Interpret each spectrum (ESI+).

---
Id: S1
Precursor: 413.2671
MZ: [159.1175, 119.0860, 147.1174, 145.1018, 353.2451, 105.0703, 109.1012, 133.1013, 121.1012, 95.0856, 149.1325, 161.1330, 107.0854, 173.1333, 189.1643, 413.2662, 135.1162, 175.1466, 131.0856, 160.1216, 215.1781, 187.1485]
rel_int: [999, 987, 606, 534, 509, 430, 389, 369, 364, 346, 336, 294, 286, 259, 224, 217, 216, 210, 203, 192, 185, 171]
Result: C24H38NaO4+; most likely C24H38O4 as [M+Na]+. No structure assigned. (p = 0.89). RT = 8.8 min.
Fragment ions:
- 95.0856 C7H11+
- 105.0703 C8H9+
- 107.0854 C8H11+
- 109.1012 C8H13+
- 119.0860 C9H11+
- 121.1012 C9H13+
- 131.0856 C10H11+
- 133.1013 C10H13+
- 135.1162 C10H15+
- 145.1018 C11H13+
- 147.1174 C11H15+
- 149.1325 C11H17+
- 159.1175 C12H15+
- 161.1330 C12H17+
- 173.1333 C13H17+
- 187.1485 C14H19+
- 189.1643 C14H21+
- 353.2451 C22H34NaO2+ (loss of C2H4O2)
- 413.2662 precursor

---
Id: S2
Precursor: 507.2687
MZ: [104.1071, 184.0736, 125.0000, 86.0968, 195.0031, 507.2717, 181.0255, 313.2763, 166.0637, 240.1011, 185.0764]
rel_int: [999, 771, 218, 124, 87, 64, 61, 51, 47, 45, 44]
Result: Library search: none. Ranked ion formulas (unconfirmed): C24H40N2NaO8+ (90% of fragment height). Small ions: 104.1071 C5H14NO+, 86.0968 C5H12N+. Often a marker: 104.1071 (choline); isomers are possible. RT = 7.7 min

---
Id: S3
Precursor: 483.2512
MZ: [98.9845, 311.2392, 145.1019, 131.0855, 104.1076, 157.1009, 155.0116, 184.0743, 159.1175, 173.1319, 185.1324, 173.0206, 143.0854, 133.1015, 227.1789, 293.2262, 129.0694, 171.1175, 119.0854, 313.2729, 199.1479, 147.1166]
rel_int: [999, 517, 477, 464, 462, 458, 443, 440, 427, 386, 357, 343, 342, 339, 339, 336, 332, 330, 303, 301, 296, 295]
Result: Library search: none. No formula scored well. Small ions: 171.1175 C13H15+, 159.1175 C12H15+, 157.1009 C12H13+, 147.1166 C11H15+, 145.1019 C11H13+, 143.0854 C11H11+, 133.1015 C10H13+, 131.0855 C10H11+, 129.0694 C10H9+, 119.0854 C9H11+, 104.1076 C5H14NO+. Often a marker: 104.1076 (choline); isomers are possible. RT = 7.4 min

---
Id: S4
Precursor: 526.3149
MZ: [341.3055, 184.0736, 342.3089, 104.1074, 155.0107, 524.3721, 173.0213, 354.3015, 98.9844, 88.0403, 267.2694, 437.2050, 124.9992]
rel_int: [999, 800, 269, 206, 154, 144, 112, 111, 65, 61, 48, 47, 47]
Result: Tentatively the lipid LPS 18:0 (C24H48NO9P, [M+H]+). (p = 0.58). RT = 7.6 min.
Fragment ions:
- 88.0403 C3H6NO2+
- 98.9844 H4O4P+
- 104.1074 C5H14NO+
- 124.9992 C2H6O4P+
- 155.0107 C3H8O5P+
- 173.0213 C3H10O6P+
- 184.0736 C5H15NO4P+
- 267.2694 C18H35O+
- 341.3055 C21H41O3+ (loss of C3H8NO6P)
- 354.3015 C21H40NO3+ (loss of C3H9O6P)

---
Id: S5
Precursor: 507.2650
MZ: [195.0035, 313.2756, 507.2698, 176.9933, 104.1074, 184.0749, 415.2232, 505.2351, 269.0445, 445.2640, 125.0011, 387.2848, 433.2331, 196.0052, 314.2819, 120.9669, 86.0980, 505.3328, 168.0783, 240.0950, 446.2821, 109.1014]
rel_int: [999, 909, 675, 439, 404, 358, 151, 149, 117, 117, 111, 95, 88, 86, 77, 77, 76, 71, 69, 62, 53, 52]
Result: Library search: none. No formula scored well. Small ions: 109.1014 C8H13+, 104.1074 C5H14NO+. Often a marker: 104.1074 (choline); isomers are possible. RT = 7.6 min

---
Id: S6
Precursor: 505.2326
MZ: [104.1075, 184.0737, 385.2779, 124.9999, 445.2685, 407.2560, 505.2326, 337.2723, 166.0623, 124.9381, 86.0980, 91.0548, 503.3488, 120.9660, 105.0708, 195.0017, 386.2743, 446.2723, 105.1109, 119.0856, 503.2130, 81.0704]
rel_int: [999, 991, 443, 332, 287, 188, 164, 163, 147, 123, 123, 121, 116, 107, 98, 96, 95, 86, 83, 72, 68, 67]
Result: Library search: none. No formula scored well. Mass differences fit H3PO4 to 407.2560. Small ions: 119.0856 C9H11+, 105.0708 C8H9+, 104.1075 C5H14NO+, 91.0548 C7H7+, 81.0704 C6H9+. Often a marker: 104.1075 (choline); isomers are possible. RT = 7.3 min

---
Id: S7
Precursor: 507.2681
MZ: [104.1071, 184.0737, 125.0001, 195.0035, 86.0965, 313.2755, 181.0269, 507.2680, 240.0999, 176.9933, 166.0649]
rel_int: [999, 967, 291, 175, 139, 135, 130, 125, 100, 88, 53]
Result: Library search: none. Ranked ion formulas (unconfirmed): C24H40N2NaO8+ (88% of fragment height). Small ions: 104.1071 C5H14NO+, 86.0965 C5H12N+. Often a marker: 104.1071 (choline); isomers are possible. RT = 7.6 min

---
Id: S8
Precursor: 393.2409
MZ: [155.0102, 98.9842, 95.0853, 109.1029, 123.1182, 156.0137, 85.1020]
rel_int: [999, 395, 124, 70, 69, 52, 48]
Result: Composition C19H38O6P+; not identified further. Likely class: Glycerophospholipids. (p = 0.99). RT = 7.7 min.
Fragment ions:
- 85.1020 C6H13+
- 95.0853 C7H11+
- 98.9842 H4O4P+
- 155.0102 C3H8O5P+

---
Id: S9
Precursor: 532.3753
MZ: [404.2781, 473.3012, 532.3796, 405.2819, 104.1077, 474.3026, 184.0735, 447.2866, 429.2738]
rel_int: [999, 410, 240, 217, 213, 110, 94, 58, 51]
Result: Composition C26H56NNaO6P+; not identified further. This scan alone may not settle the call. RT = 7.8 min

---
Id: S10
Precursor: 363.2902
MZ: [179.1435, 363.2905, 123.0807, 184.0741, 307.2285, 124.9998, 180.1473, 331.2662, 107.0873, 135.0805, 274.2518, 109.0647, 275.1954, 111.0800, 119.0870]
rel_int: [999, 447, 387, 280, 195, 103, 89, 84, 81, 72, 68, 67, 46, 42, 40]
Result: [M+H]+ of C23H38O3; a weak lead is methyl 11-(3,4-dimethyl-5-pentylfuran-2-yl)undec-10-enoate, CCCCCc1oc(C=CCCCCCCCCC(=O)OC)c(C)c1C or something close to it. Likely class: Fatty Acyls. (p = 0.53). RT = 8.6 min.
Candidates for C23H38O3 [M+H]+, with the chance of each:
- 53% methyl 11-(3,4-dimethyl-5-pentylfuran-2-yl)undec-10-enoate, CCCCCc1oc(C=CCCCCCCCCC(=O)OC)c(C)c1C
- 47% none of these
Fragment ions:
- 109.0647 C7H9O+
- 111.0800 C7H11O+
- 123.0807 C8H11O+
- 135.0805 C9H11O+
- 179.1435 C12H19O+ (loss of C11H20O2)
- 307.2285 C19H31O3+ (loss of C4H8)
- 363.2905 precursor

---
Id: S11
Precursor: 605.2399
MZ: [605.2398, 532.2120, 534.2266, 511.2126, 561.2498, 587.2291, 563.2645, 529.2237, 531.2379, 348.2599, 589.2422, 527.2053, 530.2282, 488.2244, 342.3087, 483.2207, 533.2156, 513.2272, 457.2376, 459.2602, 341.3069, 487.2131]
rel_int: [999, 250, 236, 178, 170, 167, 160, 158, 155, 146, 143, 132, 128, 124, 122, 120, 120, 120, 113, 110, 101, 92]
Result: C35H33N4O6+; most likely C35H32N4O6 as [M+H]+. No structure assigned. RT = 8.2 min

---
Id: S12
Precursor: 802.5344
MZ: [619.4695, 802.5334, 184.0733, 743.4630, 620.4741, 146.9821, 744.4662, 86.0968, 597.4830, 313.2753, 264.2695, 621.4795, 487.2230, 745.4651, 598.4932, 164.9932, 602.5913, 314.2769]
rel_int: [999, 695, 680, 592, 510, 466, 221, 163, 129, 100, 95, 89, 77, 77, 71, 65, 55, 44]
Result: Composition C44H78NNaO8P+; not identified further. Likely class: Glycerophospholipids. (p = 0.94). RT = 8.2 min.
Fragment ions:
- 86.0968 C5H12N+
- 146.9821 C2H5NaO4P+
- 164.9932 C2H7NaO5P+
- 264.2695 C18H34N+
- 313.2753 C19H37O3+
- 487.2230 C25H37NaO6P+
- 598.4932 C33H70NNaO4P+
- 602.5913 C40H76NO2+ (loss of C4H2NaO6P)
- 743.4630 C41H69NaO8P+ (loss of C3H9N)
- 802.5334 precursor

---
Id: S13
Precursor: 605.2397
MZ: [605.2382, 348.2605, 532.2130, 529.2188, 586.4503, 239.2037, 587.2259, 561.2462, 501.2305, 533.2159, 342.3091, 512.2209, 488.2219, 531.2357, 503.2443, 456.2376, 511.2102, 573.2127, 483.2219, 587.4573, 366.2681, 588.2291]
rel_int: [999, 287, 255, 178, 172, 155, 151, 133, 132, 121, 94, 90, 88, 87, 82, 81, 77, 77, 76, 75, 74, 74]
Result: Tentative composition C35H33N4O6+. This scan alone may not settle the call. RT = 8.3 min

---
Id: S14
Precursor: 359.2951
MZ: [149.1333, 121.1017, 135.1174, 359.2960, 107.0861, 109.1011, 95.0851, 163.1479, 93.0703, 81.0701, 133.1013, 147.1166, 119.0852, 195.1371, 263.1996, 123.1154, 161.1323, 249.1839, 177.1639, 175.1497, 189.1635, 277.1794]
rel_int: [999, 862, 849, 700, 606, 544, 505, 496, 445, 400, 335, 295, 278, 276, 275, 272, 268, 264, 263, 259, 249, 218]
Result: [M+H-H2O]+ of C24H40O3; best candidate, uncertain: Lithocholic acid, CC(CCC(=O)O)C1CCC2C3CCC4CC(O)CCC4(C)C3CCC12C. Likely class: Steroids and steroid derivatives. (p = 0.59). RT = 7.5 min.
Candidates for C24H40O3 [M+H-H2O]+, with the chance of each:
- 59% Lithocholic acid, CC(CCC(=O)O)C1CCC2C3CCC4CC(O)CCC4(C)C3CCC12C
- 4% CC(CCC(=O)O)C1CCC2C3CCC4CCCC(O)C4(C)C3CCC12C
- 3% 7alpha-Hydroxy-5beta-cholan-24-oic Acid, CC(CCC(=O)O)C1CCC2C3C(O)CC4CCCCC4(C)C3CCC12C
- 34% none of these
Fragment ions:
- 81.0701 C6H9+
- 93.0703 C7H9+
- 95.0851 C7H11+
- 107.0861 C8H11+
- 109.1011 C8H13+
- 119.0852 C9H11+
- 121.1017 C9H13+
- 133.1013 C10H13+
- 135.1174 C10H15+
- 147.1166 C11H15+
- 149.1333 C11H17+
- 161.1323 C12H17+ (loss of C12H22O2)
- 163.1479 C12H19+ (loss of C12H20O2)
- 177.1639 C13H21+ (loss of C11H18O2)
- 189.1635 C14H21+ (loss of C10H18O2)
- 359.2960 precursor

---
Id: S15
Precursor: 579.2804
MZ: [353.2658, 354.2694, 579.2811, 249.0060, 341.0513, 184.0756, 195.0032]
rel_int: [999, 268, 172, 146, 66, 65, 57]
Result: Likely the lipid SQMG 16:0 (C25H48O11S, [M+Na]+). (p = 0.74). RT = 7.5 min.
Fragment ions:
- 249.0060 C8H9O7S+
- 341.0513 C9H18NaO10S+
- 353.2658 C19H38NaO4+
- 579.2811 precursor

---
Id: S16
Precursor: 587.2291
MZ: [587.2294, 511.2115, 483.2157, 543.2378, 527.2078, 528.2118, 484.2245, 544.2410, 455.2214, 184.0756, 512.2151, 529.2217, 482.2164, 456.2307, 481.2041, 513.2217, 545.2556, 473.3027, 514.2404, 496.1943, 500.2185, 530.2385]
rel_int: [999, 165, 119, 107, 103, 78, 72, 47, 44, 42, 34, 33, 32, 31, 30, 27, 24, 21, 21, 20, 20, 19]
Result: Tentative composition C35H31N4O5+. This ion alone may not settle the call. RT = 7.9 min

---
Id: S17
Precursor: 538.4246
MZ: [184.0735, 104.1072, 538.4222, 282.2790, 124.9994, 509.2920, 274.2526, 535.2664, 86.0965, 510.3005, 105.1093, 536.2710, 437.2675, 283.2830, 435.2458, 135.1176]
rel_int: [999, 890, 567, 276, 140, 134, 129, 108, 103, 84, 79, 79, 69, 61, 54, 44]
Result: Tentatively the lipid LPC O-20:0 (C28H60NO6P, [M+H]+). (p = 0.65). RT = 8.6 min.
Fragment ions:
- 86.0965 C5H12N+
- 104.1072 C5H14NO+
- 124.9994 C2H6O4P+
- 135.1176 C10H15+
- 184.0735 C5H15NO4P+
- 274.2526 C19H32N+
- 282.2790 C18H36NO+
- 538.4222 precursor

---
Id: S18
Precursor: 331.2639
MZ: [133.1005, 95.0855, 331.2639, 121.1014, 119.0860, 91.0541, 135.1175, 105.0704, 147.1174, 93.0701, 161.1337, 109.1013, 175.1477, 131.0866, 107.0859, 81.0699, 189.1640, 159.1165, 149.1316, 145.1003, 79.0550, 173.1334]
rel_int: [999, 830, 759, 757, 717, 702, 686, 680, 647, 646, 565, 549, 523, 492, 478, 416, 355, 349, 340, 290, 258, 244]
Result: Tentatively the lipid FA 22:4;O (C22H36O3, [M+H-H2O]+). (p = 0.82). RT = 8.5 min.
Fragment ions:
- 79.0550 C6H7+
- 81.0699 C6H9+
- 91.0541 C7H7+
- 93.0701 C7H9+
- 95.0855 C7H11+
- 105.0704 C8H9+
- 107.0859 C8H11+
- 109.1013 C8H13+
- 119.0860 C9H11+
- 121.1014 C9H13+
- 131.0866 C10H11+
- 133.1005 C10H13+ (loss of C12H22O2)
- 135.1175 C10H15+ (loss of C12H20O2)
- 147.1174 C11H15+ (loss of C11H20O2)
- 159.1165 C12H15+ (loss of C10H20O2)
- 161.1337 C12H17+ (loss of C10H18O2)
- 173.1334 C13H17+ (loss of C9H18O2)
- 175.1477 C13H19+ (loss of C9H16O2)
- 189.1640 C14H21+ (loss of C8H14O2)
- 331.2639 precursor

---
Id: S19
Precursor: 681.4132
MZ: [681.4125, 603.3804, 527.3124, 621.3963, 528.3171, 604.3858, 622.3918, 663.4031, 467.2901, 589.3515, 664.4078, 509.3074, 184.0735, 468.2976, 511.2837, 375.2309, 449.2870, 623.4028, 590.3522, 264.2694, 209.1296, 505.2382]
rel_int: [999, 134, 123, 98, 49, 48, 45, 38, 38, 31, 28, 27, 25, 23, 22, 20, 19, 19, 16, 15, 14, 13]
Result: [M+Na]+ of C42H58O6, probably Fucoxanthin, CC(=O)OC1CC(C)(C)C(=C=CC(C)=CC=CC(C)=CC=CC=C(C)C=CC=C(C)C(=O)CC23OC2(C)CC(O)CC3(C)C)C(C)(O)C1. Likely class: Prenol lipids. (p = 0.79). RT = 8.8 min.
Candidates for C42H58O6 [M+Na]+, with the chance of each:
- 79% Fucoxanthin, CC(=O)OC1CC(C)(C)C(=C=CC(C)=CC=CC(C)=CC=CC=C(C)C=CC=C(C)C(=O)CC23OC2(C)CC(O)CC3(C)C)C(C)(O)C1
- 3% CC(=O)OC1CC(C)(C)C2(C=CC(C)=CC=CC(C)=CC=CC=C(C)C=CC=C(C)C(=O)CC34OC3(C)CC(O)CC4(C)C)OC2(C)C1
- 18% none of these
Fragment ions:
- 184.0735 C9H12O4+•
- 509.3074 C35H41O3+ (loss of C7H17NaO3)
- 527.3124 C33H44NaO4+ (loss of C9H14O2)
- 603.3804 C40H52NaO3+ (loss of C2H6O3)
- 621.3963 C42H53O4+ (loss of H5NaO2)
- 663.4031 C42H56NaO5+ (loss of H2O)
- 664.4078 C42H57NaO5+•
- 681.4125 precursor

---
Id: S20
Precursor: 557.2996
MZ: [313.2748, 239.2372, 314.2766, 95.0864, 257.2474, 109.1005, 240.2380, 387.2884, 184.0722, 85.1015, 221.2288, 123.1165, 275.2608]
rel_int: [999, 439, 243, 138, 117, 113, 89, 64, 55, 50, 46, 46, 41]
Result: Tentatively the lipid SQMG 16:0 (C25H48O11S, [M+H]+). (p = 0.65). RT = 7.5 min.
Fragment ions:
- 85.1015 C6H13+
- 95.0864 C7H11+
- 109.1005 C8H13+
- 123.1165 C9H15+
- 239.2372 C16H31O+
- 257.2474 C16H33O2+
- 313.2748 C19H37O3+

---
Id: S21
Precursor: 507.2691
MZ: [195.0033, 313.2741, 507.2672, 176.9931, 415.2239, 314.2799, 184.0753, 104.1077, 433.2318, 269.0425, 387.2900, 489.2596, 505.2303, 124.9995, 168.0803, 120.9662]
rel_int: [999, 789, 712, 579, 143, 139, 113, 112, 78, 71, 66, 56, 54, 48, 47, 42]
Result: Likely the lipid LPG 16:0 (C22H45O9P, [M+Na]+). (p = 0.83). RT = 7.6 min.
Fragment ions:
- 176.9931 C3H7NaO5P+
- 195.0033 C3H9NaO6P+
- 313.2741 C19H37O3+ (loss of C3H8NaO6P)
- 433.2318 C19H39NaO7P+ (loss of C3H6O2)
- 489.2596 C22H43NaO8P+ (loss of H2O)
- 507.2672 precursor

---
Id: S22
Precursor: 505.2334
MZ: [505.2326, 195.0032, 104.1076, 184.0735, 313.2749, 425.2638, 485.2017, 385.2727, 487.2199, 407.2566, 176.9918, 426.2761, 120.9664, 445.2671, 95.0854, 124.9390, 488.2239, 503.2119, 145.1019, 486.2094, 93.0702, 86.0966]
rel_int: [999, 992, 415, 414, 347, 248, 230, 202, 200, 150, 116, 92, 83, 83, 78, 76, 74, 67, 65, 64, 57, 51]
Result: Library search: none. No formula scored well. Mass differences fit H3PO4 to 407.2566. Small ions: 145.1019 C11H13+, 104.1076 C5H14NO+, 95.0854 C7H11+, 93.0702 C7H9+, 86.0966 C5H12N+. Often a marker: 104.1076 (choline); isomers are possible. RT = 7.4 min

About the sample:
Source: Kyphosus
Mass spectrometer: maXis
Study design: Untargeted LC-MS/MS of digesta from gut subsections of Kyphosus fish (stomach, midgut, hindgut, pyloric caeca) to describe how gut metabolomes change along the gastrointestinal tract. The design is observational, with five fish sampled at several gut positions, paired with 16S microbiota profiling.
Sample: gut section: midgut 3; method: polar C18, ESI positive, DDA, maXis HD; extract: 50% MeOH/H2O; material: gut digesta
Dataset: Fishgut Samples from Kona June 2019
Keywords: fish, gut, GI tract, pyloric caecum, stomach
